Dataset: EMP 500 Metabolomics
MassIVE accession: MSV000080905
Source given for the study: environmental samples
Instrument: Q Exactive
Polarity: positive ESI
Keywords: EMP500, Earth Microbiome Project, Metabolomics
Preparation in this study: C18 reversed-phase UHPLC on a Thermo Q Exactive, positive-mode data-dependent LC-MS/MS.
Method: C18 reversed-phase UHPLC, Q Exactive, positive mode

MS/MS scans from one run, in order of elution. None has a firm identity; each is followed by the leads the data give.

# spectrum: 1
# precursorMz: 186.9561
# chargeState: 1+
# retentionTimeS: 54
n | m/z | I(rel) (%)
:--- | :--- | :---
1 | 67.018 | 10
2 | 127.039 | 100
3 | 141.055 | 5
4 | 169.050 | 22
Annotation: Reads as inorganic or metal-containing ion. This scan alone may not settle the call.

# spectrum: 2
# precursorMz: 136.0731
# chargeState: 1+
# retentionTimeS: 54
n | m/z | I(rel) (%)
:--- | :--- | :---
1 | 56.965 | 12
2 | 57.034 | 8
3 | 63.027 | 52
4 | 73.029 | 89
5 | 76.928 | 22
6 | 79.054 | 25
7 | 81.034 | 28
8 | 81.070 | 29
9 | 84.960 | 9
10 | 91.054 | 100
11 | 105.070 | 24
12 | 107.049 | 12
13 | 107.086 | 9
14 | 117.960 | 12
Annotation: Composition C6H11NNaO+; not identified further. Another ion of the same compound would help confirm this.

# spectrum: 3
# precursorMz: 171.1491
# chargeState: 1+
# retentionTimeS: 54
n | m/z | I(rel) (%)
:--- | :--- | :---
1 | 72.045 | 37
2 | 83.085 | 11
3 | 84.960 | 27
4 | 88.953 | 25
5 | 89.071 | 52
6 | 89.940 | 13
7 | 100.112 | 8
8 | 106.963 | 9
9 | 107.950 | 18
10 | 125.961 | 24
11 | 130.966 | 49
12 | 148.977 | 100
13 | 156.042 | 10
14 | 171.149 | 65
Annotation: Ion formula probably C9H19N2O+. Some main peaks are unassigned, so the spectrum may be mixed.

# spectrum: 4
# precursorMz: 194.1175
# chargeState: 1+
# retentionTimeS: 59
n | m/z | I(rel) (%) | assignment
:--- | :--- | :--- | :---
1 | 58.066 | 16 | C3H8N+
2 | 89.060 | 7 | 
3 | 107.049 | 2 | C7H7O+ (C4H9NO lost)
4 | 135.044 | 51 | C8H7O2+ (C3H9N lost)
5 | 136.047 | 2 | 
6 | 170.973 | 3 | 
7 | 194.118 | 100 | C11H16NO2+ precursor
Annotation: Likely formula C11H16NO2 ([M]+, ion C11H16NO2+).
Possible structures for C11H16NO2 [M]+ (probability): 57% (4-carboxyphenyl)methyl-trimethylazanium, C[N+](C)(C)Cc1ccc(C(=O)O)cc1 | 6% (3-carboxyphenyl)methyl-trimethylazanium, C[N+](C)(C)Cc1cccc(C(=O)O)c1 | 37% something else

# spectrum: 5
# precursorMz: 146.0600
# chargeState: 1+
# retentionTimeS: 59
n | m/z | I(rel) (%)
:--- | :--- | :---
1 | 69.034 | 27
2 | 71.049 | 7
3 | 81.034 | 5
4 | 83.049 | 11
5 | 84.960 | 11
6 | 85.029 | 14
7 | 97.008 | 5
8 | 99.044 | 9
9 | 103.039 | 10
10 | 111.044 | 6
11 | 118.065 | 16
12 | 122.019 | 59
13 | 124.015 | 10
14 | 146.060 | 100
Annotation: Composition C9H8NO+; not identified further. This scan alone may not settle the call.

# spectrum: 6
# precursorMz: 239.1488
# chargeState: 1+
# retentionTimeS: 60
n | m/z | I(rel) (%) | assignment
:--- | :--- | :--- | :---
1 | 73.029 | 6 | C3H5O2+
2 | 84.960 | 11 | 
3 | 89.060 | 100 | C4H9O2+
4 | 132.081 | 7 | 
5 | 133.086 | 41 | C6H13O3+
6 | 137.046 | 6 | 
7 | 151.040 | 4 | 
8 | 192.102 | 8 | 
9 | 193.050 | 8 | 
10 | 193.106 | 6 | C8H17O5+ (C2H6O lost)
11 | 195.123 | 9 | C8H19O5+ (C2H4O lost)
12 | 216.054 | 13 | 
13 | 239.150 | 8 | C10H23O6+ precursor
Annotation: [M+H]+ of C10H22O6; probably pentaethylene glycol, OCCOCCOCCOCCOCCO or a near isomer. Likely class: Organooxygen compounds.
Possible structures for C10H22O6 [M+H]+ (probability): 42% pentaethylene glycol, OCCOCCOCCOCCOCCO | 58% something else

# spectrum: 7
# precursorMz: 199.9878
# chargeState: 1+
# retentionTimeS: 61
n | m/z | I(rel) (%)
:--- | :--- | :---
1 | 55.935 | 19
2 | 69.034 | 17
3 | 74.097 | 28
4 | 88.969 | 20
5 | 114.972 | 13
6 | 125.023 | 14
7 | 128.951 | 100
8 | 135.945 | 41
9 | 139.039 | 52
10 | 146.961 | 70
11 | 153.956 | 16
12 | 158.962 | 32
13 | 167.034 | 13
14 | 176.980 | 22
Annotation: Reads as inorganic or metal-containing ion.

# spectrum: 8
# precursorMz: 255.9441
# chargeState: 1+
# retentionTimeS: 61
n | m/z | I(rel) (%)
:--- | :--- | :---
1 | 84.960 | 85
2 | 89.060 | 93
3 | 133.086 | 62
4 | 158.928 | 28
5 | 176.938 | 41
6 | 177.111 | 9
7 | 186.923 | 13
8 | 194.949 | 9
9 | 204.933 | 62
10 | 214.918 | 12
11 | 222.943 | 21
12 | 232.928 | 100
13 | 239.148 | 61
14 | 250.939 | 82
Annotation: Reads as inorganic or metal-containing ion.

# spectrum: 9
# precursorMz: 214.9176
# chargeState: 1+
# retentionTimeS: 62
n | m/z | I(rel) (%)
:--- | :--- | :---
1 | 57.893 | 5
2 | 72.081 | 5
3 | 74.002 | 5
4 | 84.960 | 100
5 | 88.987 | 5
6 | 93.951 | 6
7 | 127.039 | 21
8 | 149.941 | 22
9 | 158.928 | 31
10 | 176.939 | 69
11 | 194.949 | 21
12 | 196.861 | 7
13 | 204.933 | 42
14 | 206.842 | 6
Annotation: Reads as inorganic or metal-containing ion.

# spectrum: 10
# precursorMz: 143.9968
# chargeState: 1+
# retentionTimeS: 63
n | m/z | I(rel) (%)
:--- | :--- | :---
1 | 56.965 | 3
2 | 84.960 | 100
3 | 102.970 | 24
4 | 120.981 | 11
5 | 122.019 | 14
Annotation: Reads as inorganic or metal-containing ion.

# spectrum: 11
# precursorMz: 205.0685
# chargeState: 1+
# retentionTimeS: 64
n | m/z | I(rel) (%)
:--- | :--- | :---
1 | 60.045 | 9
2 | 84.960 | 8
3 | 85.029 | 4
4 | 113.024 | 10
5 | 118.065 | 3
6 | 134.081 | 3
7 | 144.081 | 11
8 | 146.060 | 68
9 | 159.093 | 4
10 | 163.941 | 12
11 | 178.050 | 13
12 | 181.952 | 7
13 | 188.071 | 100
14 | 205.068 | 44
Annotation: Ion formula probably C6H14NaO6+. This scan alone may not settle the call. Some main peaks are unassigned, so the spectrum may be mixed.

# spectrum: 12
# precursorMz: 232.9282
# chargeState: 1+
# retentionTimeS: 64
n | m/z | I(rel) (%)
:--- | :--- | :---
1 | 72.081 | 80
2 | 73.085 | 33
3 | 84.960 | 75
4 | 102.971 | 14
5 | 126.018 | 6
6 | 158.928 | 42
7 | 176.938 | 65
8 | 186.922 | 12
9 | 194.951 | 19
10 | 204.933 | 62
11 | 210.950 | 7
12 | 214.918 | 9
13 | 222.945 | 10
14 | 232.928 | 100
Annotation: Reads as inorganic or metal-containing ion.

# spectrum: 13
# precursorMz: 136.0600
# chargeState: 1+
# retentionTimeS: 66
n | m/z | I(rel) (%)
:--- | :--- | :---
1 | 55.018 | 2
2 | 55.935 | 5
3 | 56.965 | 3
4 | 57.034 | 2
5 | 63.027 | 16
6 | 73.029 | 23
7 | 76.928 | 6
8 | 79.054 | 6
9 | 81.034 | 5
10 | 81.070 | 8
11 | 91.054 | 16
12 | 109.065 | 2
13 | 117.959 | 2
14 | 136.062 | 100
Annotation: Composition C4H10NO4+; not identified further. May be an in-source fragment.

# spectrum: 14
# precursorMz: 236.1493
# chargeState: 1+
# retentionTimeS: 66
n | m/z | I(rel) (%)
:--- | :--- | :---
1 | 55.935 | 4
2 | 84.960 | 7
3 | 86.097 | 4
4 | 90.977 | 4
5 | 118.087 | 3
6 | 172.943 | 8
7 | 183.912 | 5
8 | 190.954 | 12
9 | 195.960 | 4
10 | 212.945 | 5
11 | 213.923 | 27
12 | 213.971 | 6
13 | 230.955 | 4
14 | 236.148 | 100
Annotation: Reads as inorganic or metal-containing ion.

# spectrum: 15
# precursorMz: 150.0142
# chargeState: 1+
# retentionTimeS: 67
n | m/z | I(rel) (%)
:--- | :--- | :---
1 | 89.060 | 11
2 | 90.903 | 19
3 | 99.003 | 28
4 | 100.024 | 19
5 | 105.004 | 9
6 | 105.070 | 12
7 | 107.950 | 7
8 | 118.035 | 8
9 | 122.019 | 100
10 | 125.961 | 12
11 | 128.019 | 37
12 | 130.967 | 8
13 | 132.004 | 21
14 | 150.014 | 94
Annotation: Losses from the precursor: H2O to 132.004, CO to 122.019.

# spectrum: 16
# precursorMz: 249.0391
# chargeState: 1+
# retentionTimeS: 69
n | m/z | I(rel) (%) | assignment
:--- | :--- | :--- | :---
1 | 84.960 | 16 | 
2 | 118.876 | 4 | 
3 | 153.859 | 4 | 
4 | 172.036 | 6 | 
5 | 174.901 | 4 | 
6 | 192.911 | 15 | 
7 | 207.029 | 5 | C10H7O5+ (C2H2O lost)
8 | 210.921 | 7 | 
9 | 217.014 | 100 | 
10 | 220.906 | 4 | 
11 | 224.927 | 5 | 
12 | 226.923 | 6 | 
13 | 239.267 | 4 | 
14 | 249.040 | 23 | C12H9O6+ precursor
Annotation: Composition C12H9O6+; not identified further. This scan alone may not settle the call.

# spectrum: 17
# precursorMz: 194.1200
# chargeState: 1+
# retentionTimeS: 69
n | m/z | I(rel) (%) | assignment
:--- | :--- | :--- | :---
1 | 58.066 | 15 | C3H8N+
2 | 89.060 | 8 | 
3 | 107.049 | 3 | C7H7O+ (C4H9NO lost)
4 | 133.086 | 2 | 
5 | 135.044 | 54 | C8H7O2+ (C3H9N lost)
6 | 136.048 | 2 | 
7 | 170.973 | 2 | 
8 | 194.118 | 100 | C11H16NO2+ precursor
Annotation: Likely formula C11H15NO2 ([M+H]+, ion C11H16NO2+).
Possible structures for C11H15NO2 [M+H]+ (probability): 20% Butyl 4-aminobenzoate, CCCCOC(=O)c1ccc(N)cc1 | 4% pentyl pyridine-4-carboxylate, CCCCCOC(=O)c1ccncc1 | 76% something else

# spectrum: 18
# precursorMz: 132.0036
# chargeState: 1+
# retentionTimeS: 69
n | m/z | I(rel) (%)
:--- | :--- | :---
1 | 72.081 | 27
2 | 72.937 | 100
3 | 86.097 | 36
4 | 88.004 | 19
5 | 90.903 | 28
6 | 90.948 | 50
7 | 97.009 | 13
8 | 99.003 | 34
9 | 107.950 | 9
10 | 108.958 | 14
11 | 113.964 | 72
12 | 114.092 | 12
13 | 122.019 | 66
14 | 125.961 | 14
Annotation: Not annotated.

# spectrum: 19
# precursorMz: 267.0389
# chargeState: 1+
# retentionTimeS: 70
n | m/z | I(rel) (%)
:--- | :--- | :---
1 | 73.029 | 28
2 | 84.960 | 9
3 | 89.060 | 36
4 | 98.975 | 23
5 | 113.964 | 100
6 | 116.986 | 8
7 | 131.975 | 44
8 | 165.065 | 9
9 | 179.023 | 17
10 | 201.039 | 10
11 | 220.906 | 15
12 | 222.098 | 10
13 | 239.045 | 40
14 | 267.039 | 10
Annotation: Reads as metal adduct ion. This scan alone may not settle the call.

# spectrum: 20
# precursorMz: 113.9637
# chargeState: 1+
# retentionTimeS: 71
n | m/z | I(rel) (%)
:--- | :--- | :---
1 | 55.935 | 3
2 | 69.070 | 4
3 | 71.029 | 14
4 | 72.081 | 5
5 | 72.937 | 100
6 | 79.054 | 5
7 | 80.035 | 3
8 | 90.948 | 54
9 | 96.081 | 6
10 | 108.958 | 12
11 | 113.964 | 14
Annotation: Likely iron adduct ion: FeC2H4NO+.

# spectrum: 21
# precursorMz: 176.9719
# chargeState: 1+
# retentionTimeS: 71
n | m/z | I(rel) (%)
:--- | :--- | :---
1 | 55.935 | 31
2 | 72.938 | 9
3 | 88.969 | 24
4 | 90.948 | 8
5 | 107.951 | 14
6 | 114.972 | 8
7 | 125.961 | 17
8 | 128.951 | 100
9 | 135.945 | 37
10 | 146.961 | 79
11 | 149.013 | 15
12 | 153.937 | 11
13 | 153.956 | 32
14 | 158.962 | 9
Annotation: Reads as inorganic or metal-containing ion.

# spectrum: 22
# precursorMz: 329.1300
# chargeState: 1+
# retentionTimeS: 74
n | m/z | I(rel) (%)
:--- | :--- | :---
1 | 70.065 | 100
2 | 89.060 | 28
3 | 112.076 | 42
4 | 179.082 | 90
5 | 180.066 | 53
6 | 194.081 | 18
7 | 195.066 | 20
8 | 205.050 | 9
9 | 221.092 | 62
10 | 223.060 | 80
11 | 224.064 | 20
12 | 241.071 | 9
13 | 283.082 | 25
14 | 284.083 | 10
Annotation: Small ions: 89.060 C4H9O2+, 70.065 C4H8N+. Often a marker: 89.060 (polyethylene glycol unit), 70.065 (proline immonium); isomers are possible.

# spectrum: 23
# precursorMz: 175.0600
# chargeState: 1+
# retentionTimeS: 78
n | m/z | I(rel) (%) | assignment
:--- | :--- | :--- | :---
1 | 69.034 | 88 | C4H5O+
2 | 71.049 | 15 | C4H7O+
3 | 81.034 | 16 | C5H5O+ (C2H6O4 lost)
4 | 83.049 | 59 | C5H7O+ (C2H4O4 lost)
5 | 85.029 | 26 | C4H5O2+ (C3H6O3 lost)
6 | 87.044 | 54 | C4H7O2+ (C3H4O3 lost)
7 | 92.900 | 28 | 
8 | 99.044 | 89 | C5H7O2+ (C2H4O3 lost)
9 | 111.044 | 24 | C6H7O2+ (CH2O2 + H2O lost)
10 | 129.055 | 19 | C6H9O3+ (CH2O2 lost)
11 | 133.927 | 41 | 
12 | 147.065 | 42 | C6H11O4+ (CO lost)
13 | 151.938 | 100 | 
14 | 175.060 | 15 | C7H11O5+ precursor
Annotation: Likely formula C7H10O5 ([M+H]+, ion C7H11O5+).
Possible structures (probability): 41% O=COC1COC2C(O)COC12 as [M+H]+ | 6% [2-(3,4-dihydroxyoxolan-2-yl)-2-hydroxyethyl] formate, O=COCC(O)C1OCC(O)C1O as [M+H-H2O]+ | 6% 3,5,10,11-tetraoxatricyclo[6.2.1.02,6]undecan-7-ol, OC1C2COC(O2)C2OCOC12 as [M+H]+ | 47% something else

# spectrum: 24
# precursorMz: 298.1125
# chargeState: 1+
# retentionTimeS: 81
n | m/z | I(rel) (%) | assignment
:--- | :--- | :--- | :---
1 | 61.011 | 6 | 
2 | 68.998 | 6 | C3HO2+
3 | 85.028 | 14 | C4H5O2+
4 | 87.044 | 22 | C4H7O2+
5 | 113.023 | 33 | C5H5O3+
6 | 129.018 | 16 | C5H5O4+
7 | 141.018 | 7 | C6H5O4+
8 | 157.013 | 50 | C6H5O5+
9 | 158.020 | 16 | C6H6O5+•
10 | 163.042 | 6 | 
11 | 171.029 | 13 | C7H7O5+
12 | 173.044 | 100 | C7H9O5+
13 | 204.113 | 6 | 
14 | 217.034 | 74 | C8H9O7+ (C2H11NO2 lost)
Annotation: Ion formula probably C10H20NO9+.

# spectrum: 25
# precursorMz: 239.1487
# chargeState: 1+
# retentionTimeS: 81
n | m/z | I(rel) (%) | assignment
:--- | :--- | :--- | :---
1 | 73.029 | 4 | C3H5O2+
2 | 84.960 | 12 | 
3 | 89.060 | 100 | C4H9O2+
4 | 130.159 | 5 | 
5 | 133.086 | 31 | C6H13O3+
6 | 151.039 | 3 | 
7 | 151.097 | 3 | 
8 | 177.113 | 3 | 
9 | 179.034 | 5 | 
10 | 195.123 | 13 | C8H19O5+ (C2H4O lost)
11 | 211.059 | 3 | 
12 | 239.147 | 4 | C10H23O6+ precursor
Annotation: [M+H]+ of C10H22O6; probably pentaethylene glycol, OCCOCCOCCOCCOCCO or a near isomer. Likely class: Organooxygen compounds.
Possible structures for C10H22O6 [M+H]+ (probability): 43% pentaethylene glycol, OCCOCCOCCOCCOCCO | 57% something else

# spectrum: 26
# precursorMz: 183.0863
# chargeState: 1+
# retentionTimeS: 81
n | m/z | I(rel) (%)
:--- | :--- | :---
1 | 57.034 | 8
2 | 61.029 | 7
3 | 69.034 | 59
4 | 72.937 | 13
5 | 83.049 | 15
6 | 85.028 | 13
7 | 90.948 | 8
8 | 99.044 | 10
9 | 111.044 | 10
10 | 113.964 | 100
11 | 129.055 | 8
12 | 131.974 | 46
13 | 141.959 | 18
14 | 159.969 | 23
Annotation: Composition C6H15O6+; not identified further. Some main peaks are unassigned, so the spectrum may be mixed.

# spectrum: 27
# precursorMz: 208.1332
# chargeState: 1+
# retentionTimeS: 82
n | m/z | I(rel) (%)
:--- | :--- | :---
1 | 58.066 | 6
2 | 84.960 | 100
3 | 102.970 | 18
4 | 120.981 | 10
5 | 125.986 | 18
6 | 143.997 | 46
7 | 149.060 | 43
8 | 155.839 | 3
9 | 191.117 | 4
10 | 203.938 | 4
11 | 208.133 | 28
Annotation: Ion formula probably C12H18NO2+. Some main peaks are unassigned, so the spectrum may be mixed.

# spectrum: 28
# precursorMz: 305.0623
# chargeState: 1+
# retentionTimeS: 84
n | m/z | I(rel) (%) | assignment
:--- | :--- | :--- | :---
1 | 71.099 | 2 | 
2 | 97.101 | 2 | 
3 | 227.032 | 12 | C11H8NaO4+ (C2H6O3 lost)
4 | 245.042 | 9 | C11H10NaO5+ (C2H4O2 lost)
5 | 253.883 | 3 | 
6 | 263.053 | 3 | C11H12NaO6+ (C2H2O lost)
7 | 287.052 | 17 | C13H12NaO6+ (H2O lost)
8 | 305.063 | 100 | C13H14NaO7+ precursor
Annotation: Likely formula C13H14O7 ([M+Na]+, ion C13H14NaO7+).

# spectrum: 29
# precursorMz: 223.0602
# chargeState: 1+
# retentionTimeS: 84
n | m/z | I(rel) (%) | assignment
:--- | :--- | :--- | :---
1 | 73.029 | 76 | C3H5O2+
2 | 89.060 | 38 | 
3 | 113.964 | 28 | 
4 | 125.060 | 41 | C7H9O2+ (C4H2O3 lost)
5 | 135.044 | 31 | C8H7O2+ (C3H4O3 lost)
6 | 149.060 | 27 | C9H9O2+ (C2H2O3 lost)
7 | 153.054 | 60 | C8H9O3+ (C3H2O2 lost)
8 | 155.975 | 45 | 
9 | 163.039 | 40 | C9H7O3+ (C2H4O2 lost)
10 | 165.065 | 72 | 
11 | 177.957 | 28 | 
12 | 195.065 | 100 | C10H11O4+ (CO lost)
13 | 200.972 | 40 | 
14 | 223.060 | 92 | C11H11O5+ precursor
Annotation: Likely formula C11H10O5 ([M+H]+, ion C11H11O5+).
